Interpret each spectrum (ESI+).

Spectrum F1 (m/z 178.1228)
91.0543 14 C7H7+
119.0493 48 C8H7O+
178.1228 100 C11H16NO+ (precursor)
-> Composition C11H16NO+; not identified further. Retention time: 372 s.
Chance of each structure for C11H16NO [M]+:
trimethyl(phenacyl)azanium, C[N+](C)(C)CC(=O)c1ccccc1 (28%)
(2-formylphenyl)methyl-trimethylazanium, C[N+](C)(C)Cc1ccccc1C=O (18%)
[(E)-2-(4-hydroxyphenyl)ethenyl]-trimethylazanium, C[N+](C)(C)C=Cc1ccc(O)cc1 (13%)
trimethyl-(4-methylbenzoyl)azanium, Cc1ccc(C(=O)[N+](C)(C)C)cc1 (5%)
other (36%)

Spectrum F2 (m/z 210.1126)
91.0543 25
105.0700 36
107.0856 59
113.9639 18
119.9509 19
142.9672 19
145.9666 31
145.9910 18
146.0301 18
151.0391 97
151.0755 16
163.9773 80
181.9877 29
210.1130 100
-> Composition C11H16NO3+; not identified further. Retention time: 40 s.

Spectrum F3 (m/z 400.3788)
85.1010 1
95.0852 2
97.1010 1
167.0044 3
223.0129 2
224.0149 1
241.0242 1
242.0241 2
311.2949 100 C20H39O2+
354.0401 6
372.0525 12
395.0660 4
400.3795 29 C24H50NO3+ (precursor)
-> C24H50NO3+; most likely C24H50NO3 as [M]+. No structure assigned. Retention time: 595 s.
Chance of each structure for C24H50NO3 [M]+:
2-hydroxyethyl-dimethyl-(2-octadecanoyloxyethyl)azanium, CCCCCCCCCCCCCCCCCC(=O)OCC[N+](C)(C)CCO (44%)
other (56%)

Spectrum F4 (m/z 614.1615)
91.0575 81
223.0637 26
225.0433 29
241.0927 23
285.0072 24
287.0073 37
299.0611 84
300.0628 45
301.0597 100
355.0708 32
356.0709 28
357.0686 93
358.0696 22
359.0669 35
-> Unassigned. Retention time: 741 s.

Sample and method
Source given for the study: environmental samples
Instrument: Q Exactive
Study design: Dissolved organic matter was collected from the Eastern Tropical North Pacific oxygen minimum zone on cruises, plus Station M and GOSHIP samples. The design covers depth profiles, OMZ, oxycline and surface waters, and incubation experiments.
Sample: extract: solid phase extraction (PPL), methanol; setting: oxycline; material: dissolved organic matter from seawater (PPL extract); method: C18 reverse phase, Q Exactive, positive ESI
Dataset: Lab ETNP 2017 and 2018
Accession: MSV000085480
